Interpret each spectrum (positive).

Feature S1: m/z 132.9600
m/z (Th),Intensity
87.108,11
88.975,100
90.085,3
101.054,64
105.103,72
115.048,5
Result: Reads as inorganic or metal-containing ion. A better scan would help confirm this. Confidence 0.78. Eluted at 630 s.

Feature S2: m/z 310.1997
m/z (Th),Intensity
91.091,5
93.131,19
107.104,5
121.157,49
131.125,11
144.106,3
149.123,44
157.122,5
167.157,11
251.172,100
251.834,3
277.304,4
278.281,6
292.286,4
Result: Tentative composition C15H29NNaO4+. Another ion of the same compound would help confirm this. Some main peaks are unassigned, so the spectrum may be mixed. Eluted at 625 s.

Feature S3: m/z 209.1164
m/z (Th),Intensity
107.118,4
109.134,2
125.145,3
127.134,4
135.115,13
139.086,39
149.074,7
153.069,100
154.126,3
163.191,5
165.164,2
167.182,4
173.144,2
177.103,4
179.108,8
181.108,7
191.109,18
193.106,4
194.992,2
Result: Composition C12H17O3+; not identified further. A better scan would help confirm this. Eluted at 691 s.

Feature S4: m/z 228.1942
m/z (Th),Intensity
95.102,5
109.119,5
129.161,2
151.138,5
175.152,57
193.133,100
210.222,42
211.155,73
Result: Tentative composition C13H26NO2+. A better scan would help confirm this. Some main peaks are unassigned, so the spectrum may be mixed. Eluted at 663 s.

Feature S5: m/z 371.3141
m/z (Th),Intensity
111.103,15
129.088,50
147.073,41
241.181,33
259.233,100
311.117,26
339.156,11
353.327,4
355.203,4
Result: Tentative composition C22H43O4+. A better scan would help confirm this. Some main peaks are unassigned, so the spectrum may be mixed. Eluted at 705 s.

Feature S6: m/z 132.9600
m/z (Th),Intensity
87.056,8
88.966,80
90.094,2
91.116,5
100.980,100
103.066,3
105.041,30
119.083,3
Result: Reads as inorganic or metal-containing ion. A better scan would help confirm this. Confidence 0.78. Eluted at 692 s.

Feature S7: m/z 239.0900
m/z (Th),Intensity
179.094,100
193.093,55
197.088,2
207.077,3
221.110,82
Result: Tentative composition C12H15O5+. A better scan would help confirm this. Some main peaks are unassigned, so the spectrum may be mixed. Eluted at 625 s.

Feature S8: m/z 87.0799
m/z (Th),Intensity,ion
55.054,100,C4H7+
57.148,11,
69.085,18,
Result: Ion C5H11O+, likely [M+H]+ of C5H10O; structure open. Likely class: Organooxygen compounds. A better scan would help confirm this. Confidence 0.92. Eluted at 711 s.
Candidates for C5H10O [M+H]+, with the chance of each: 6% Pentanal, CCCCC=O; 5% 2-Pentanone, CCCC(C)=O; 4% Isovaleraldehyde, CC(C)CC=O; 85% none of these

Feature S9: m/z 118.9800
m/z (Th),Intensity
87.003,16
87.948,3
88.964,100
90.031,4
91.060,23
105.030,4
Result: Reads as inorganic or metal-containing ion. A better scan would help confirm this. Confidence 0.78. Eluted at 691 s.

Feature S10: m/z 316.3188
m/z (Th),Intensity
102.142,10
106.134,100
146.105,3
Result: Tentative composition C19H42NO2+. A better scan would help confirm this. Some main peaks are unassigned, so the spectrum may be mixed. Eluted at 671 s.

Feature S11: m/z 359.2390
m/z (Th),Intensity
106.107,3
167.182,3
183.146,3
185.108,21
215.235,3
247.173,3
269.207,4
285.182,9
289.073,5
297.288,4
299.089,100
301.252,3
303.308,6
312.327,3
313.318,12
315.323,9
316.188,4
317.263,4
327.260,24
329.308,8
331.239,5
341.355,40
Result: Reads as siloxane background ion. A better scan would help confirm this. Confidence 0.93. Eluted at 705 s.

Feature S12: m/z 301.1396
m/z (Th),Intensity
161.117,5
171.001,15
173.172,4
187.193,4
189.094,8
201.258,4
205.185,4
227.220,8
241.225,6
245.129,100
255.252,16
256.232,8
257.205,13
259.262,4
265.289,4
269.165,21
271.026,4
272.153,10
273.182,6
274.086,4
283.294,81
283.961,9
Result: Tentative composition C16H22NaO4+. Another ion of the same compound would help confirm this. Some main peaks are unassigned, so the spectrum may be mixed. Eluted at 711 s.

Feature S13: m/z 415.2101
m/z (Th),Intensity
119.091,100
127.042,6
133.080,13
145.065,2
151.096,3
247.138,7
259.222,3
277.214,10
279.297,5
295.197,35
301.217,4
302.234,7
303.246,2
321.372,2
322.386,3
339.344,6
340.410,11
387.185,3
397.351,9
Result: Tentative composition C24H31O6+. A better scan would help confirm this. Eluted at 682 s.

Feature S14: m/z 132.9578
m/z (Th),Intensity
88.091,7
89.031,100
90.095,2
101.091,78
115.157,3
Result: Reads as inorganic or metal-containing ion. A better scan would help confirm this. Confidence 0.68. Eluted at 604 s.

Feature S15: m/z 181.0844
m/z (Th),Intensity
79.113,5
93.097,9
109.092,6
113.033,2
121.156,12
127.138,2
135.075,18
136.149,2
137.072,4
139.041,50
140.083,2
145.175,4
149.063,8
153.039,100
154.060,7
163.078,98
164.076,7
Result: Tentative composition C10H13O3+. A better scan would help confirm this. Some main peaks are unassigned, so the spectrum may be mixed. Eluted at 667 s.

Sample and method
Source: Homo sapiens
Acquired on: LTQ Orbitrap Velos (Thermo Scientific)
Study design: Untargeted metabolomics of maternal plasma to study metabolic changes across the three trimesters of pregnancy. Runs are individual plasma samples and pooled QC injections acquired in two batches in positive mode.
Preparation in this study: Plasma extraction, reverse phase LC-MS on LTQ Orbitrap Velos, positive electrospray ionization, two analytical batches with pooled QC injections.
Material: maternal plasma
Data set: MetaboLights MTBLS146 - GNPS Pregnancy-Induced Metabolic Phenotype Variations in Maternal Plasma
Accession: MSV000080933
